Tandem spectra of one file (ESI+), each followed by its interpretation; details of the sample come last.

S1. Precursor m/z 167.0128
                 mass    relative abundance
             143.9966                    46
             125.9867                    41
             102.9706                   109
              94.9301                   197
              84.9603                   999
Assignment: Reads as inorganic or metal-containing ion. Eluted at 3.0 min.

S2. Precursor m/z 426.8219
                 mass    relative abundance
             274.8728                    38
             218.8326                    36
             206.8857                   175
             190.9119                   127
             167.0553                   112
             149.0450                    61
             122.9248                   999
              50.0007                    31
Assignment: Reads as inorganic or metal-containing ion. Eluted at 3.0 min.

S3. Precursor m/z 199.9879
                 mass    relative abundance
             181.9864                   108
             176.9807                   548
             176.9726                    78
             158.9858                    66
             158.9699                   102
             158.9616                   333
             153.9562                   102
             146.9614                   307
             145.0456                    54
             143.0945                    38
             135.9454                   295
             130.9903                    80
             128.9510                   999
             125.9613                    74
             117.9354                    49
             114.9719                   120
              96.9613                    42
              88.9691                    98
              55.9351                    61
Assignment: Reads as inorganic or metal-containing ion. Eluted at 3.1 min.

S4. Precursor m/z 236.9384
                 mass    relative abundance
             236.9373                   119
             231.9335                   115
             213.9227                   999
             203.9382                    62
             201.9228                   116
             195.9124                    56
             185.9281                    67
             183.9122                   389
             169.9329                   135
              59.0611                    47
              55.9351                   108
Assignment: Reads as inorganic or metal-containing ion. Eluted at 3.1 min.

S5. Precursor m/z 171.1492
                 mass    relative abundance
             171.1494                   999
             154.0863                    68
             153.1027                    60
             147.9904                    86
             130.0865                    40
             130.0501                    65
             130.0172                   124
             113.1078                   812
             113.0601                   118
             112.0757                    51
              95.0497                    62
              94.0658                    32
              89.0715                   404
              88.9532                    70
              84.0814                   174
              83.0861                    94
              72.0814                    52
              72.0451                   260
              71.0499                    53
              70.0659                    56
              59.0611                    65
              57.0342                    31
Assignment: C9H19N2O+; most likely C9H18N2O as [M+H]+. No structure assigned. Eluted at 3.1 min.
Peaks: 59.0611 = C2H7N2+; 70.0659 = C4H8N+; 71.0499 = C4H7O+; 72.0451 = C3H6NO+ loss of C6H13N; 72.0814 = C4H10N+ loss of C5H9NO; 83.0861 = C6H11+ loss of C3H8N2O; 84.0814 = C5H10N+ loss of C4H9NO; 89.0715 = C3H9N2O+ loss of C6H10; 112.0757 = C6H10NO+ loss of C3H9N; 113.1078 = C6H13N2+ loss of C3H6O; 171.1494 = C9H19N2O+ precursor

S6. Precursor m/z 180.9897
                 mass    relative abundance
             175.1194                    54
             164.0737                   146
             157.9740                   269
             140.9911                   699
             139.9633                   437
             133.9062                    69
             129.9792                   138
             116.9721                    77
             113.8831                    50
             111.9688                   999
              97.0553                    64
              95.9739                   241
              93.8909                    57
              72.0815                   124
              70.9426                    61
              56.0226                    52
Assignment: Reads as inorganic or metal-containing ion. Eluted at 3.1 min.

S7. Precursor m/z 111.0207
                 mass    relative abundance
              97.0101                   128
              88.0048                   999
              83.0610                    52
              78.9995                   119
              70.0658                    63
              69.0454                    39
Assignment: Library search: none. Formula: undetermined. Eluted at 3.1 min.

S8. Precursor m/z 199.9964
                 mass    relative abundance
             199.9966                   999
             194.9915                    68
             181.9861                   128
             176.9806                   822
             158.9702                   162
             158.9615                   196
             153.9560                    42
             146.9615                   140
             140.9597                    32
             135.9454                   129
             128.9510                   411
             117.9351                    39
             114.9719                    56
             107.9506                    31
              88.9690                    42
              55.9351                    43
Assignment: Reads as inorganic or metal-containing ion. Eluted at 3.1 min.

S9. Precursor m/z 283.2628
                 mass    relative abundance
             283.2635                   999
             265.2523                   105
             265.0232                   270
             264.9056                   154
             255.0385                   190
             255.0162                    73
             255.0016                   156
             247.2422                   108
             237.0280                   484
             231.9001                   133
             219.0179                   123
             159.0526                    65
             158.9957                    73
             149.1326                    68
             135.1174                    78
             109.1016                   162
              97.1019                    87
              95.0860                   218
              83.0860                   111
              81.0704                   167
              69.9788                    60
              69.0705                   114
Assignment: Best ion formula, uncertain: C18H35O2+. Eluted at 3.1 min.

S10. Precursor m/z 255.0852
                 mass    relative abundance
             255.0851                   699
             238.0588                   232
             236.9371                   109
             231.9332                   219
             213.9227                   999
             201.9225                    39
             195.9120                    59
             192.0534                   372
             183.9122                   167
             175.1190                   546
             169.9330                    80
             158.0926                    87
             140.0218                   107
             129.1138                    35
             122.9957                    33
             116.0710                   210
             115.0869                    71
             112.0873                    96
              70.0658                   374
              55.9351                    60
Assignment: Ion formula C6H16N4O5P+; adduct and structure open. Likely class: Carboxylic acids and derivatives. Eluted at 3.2 min.
Peaks: 70.0658 = C4H8N+; 112.0873 = C5H10N3+; 115.0869 = C5H11N2O+; 116.0710 = C5H10NO2+; 158.0926 = C6H12N3O2+ loss of H4NO3P; 175.1190 = C6H15N4O2+ loss of HPO3; 192.0534 = C5H11N3O3P+ loss of CH5NO2; 238.0588 = C6H13N3O5P+ loss of NH3; 255.0851 = C6H16N4O5P+ precursor

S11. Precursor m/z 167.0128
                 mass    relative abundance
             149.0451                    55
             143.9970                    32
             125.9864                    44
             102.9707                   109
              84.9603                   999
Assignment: Reads as inorganic or metal-containing ion. Eluted at 3.2 min.

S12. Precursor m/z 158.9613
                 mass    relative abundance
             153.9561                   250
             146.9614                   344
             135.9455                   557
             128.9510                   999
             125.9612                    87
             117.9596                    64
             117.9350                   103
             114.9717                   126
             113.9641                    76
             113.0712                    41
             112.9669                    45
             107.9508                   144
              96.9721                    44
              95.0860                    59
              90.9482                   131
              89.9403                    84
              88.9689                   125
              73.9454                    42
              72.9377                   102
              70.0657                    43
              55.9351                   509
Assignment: Reads as inorganic or metal-containing ion. Eluted at 3.2 min.

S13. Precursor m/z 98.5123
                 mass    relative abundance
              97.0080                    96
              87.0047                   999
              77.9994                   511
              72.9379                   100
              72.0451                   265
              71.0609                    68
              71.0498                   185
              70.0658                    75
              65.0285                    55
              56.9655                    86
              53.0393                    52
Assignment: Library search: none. Formula: undetermined. Eluted at 3.2 min.

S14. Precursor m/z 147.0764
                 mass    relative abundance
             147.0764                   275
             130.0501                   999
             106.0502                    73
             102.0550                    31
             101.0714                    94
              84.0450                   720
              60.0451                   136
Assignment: [M+H]+ of C5H10N2O3; a weak lead is Glutamine, NC(=O)CCC(N)C(=O)O or something close to it. Likely class: Carboxylic acids and derivatives. Eluted at 3.2 min.
Peaks: 60.0451 = C2H6NO+ loss of C3H5NO2; 84.0450 = C4H6NO+ loss of CH5NO2; 101.0714 = C4H9N2O+ loss of CH2O2; 106.0502 = C3H8NO3+ loss of C2H3N; 130.0501 = C5H8NO3+ loss of NH3; 147.0764 = C5H11N2O3+ precursor
Structure candidates for C5H10N2O3 [M+H]+, most likely first: Glutamine, NC(=O)CCC(N)C(=O)O: 0.40; other: 0.60

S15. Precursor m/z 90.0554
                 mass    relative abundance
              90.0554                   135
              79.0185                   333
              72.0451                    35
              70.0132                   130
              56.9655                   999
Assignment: Best ion formula, uncertain: C3H8NO2+. Much of the strong signal is not assigned to this ion. Eluted at 3.2 min.

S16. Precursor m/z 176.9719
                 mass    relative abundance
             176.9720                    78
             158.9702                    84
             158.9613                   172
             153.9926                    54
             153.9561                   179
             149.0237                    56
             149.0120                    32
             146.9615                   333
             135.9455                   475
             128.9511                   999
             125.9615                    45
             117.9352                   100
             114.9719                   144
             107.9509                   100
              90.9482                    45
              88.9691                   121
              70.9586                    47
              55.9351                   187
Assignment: Reads as inorganic or metal-containing ion. Eluted at 3.2 min.

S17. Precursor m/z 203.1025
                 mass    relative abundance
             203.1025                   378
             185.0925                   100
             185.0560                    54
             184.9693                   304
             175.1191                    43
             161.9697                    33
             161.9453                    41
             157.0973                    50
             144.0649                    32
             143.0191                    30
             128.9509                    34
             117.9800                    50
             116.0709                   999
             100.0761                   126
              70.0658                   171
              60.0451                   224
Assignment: [M+H]+ of C8H14N2O4; a weak lead is Ser-Pro, NC(CO)C(=O)N1CCCC1C(=O)O or something close to it. Likely class: Carboxylic acids and derivatives. A better scan would help confirm this. Eluted at 3.2 min.
Peaks: 60.0451 = C2H6NO+; 70.0658 = C4H8N+; 100.0761 = C5H10NO+; 116.0709 = C5H10NO2+ loss of C3H5NO2; 157.0973 = C7H13N2O2+ loss of CH2O2; 185.0925 = C8H13N2O3+ loss of H2O; 203.1025 = C8H15N2O4+ precursor
Structure candidates for C8H14N2O4 [M+H]+, most likely first: Ser-Pro, NC(CO)C(=O)N1CCCC1C(=O)O: 0.66; other: 0.34

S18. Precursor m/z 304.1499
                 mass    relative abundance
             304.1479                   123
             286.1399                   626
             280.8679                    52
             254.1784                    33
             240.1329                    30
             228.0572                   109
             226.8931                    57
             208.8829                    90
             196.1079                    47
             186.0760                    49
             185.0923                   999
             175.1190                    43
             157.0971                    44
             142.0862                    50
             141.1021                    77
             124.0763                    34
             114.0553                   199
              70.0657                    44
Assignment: Likely Nicotianamine, NC(CCNC(CCN1CCC1C(=O)O)C(=O)O)C(=O)O (C12H21N3O6, [M+H]+). Likely class: Carboxylic acids and derivatives. Eluted at 3.3 min.
Peaks: 70.0657 = C4H8N+; 114.0553 = C5H8NO2+ (piece *CN1CCC1C(=O)O); 141.1021 = C7H13N2O+; 142.0862 = C7H12NO2+; 157.0971 = C7H13N2O2+; 185.0923 = C8H13N2O3+; 186.0760 = C8H12NO4+ (piece *C(CCN1CCC1C(=O)O)C(=O)O); 196.1079 = C9H14N3O2+; 286.1399 = C12H20N3O5+ loss of H2O; 304.1479 = C12H22N3O6+ precursor
Structure candidates for C12H21N3O6 [M+H]+, most likely first: Nicotianamine, NC(CCNC(CCN1CCC1C(=O)O)C(=O)O)C(=O)O: 0.73; other: 0.27

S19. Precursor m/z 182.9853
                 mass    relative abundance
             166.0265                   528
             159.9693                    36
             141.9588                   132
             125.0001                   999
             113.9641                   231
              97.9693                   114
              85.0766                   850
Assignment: Reads as inorganic or metal-containing ion. A better scan would help confirm this. Eluted at 3.3 min.

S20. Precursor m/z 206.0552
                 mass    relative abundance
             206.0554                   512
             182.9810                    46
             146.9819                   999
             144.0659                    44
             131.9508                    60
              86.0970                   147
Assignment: [M+Na]+ of C5H14NO4P; a weak lead is Phosphocholine, C[N+](C)(C)CCOP(=O)([O-])O or something close to it. Eluted at 3.3 min.
Peaks: 86.0970 = C5H12N+; 146.9819 = C2H5NaO4P+ loss of C3H9N; 206.0554 = C5H14NNaO4P+ precursor
Structure candidates for C5H14NO4P [M+Na]+, most likely first: Phosphocholine, C[N+](C)(C)CCOP(=O)([O-])O: 0.39; other: 0.61

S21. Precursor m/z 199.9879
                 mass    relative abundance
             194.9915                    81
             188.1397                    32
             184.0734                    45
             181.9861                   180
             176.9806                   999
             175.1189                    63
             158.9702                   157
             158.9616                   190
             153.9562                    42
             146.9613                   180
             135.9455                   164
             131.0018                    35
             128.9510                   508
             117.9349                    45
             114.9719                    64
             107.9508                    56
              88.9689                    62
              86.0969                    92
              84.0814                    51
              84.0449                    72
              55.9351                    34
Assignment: Reads as inorganic or metal-containing ion. Eluted at 3.4 min.

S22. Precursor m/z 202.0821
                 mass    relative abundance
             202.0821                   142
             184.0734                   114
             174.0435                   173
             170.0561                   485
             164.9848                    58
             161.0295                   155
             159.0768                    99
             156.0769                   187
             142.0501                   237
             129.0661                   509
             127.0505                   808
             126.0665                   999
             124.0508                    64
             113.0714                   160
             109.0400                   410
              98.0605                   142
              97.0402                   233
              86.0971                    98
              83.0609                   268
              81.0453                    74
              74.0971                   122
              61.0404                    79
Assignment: C7H12N3O4+; most likely C7H11N3O4 as [M+H]+. No structure assigned. Eluted at 3.4 min.
Peaks: 74.0971 = C4H12N+; 81.0453 = C4H5N2+; 83.0609 = C4H7N2+; 86.0971 = C5H12N+; 97.0402 = C4H5N2O+; 98.0605 = C5H8NO+; 109.0400 = C5H5N2O+ loss of C2H7NO3; 113.0714 = C5H9N2O+ loss of C2H3NO3; 124.0508 = C5H6N3O+ loss of C2H6O3; 126.0665 = C5H8N3O+ loss of C2H4O3; 127.0505 = C5H7N2O2+ loss of C2H5NO2; 129.0661 = C5H9N2O2+ loss of C2H3NO2; 142.0501 = C6H8NO3+ loss of CH4N2O; 156.0769 = C6H10N3O2+ loss of CH2O2; 159.0768 = C6H11N2O3+ loss of HNCO; 170.0561 = C6H8N3O3+ loss of CH4O; 202.0821 = C7H12N3O4+ precursor

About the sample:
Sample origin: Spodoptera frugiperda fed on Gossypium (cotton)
Acquired on: Q Exactive
Preparation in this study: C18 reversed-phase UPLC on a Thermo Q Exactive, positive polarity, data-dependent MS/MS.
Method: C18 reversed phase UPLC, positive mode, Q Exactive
Material: larval midgut content
Project: Massive Cotton pos gutcontent faeces
Accession: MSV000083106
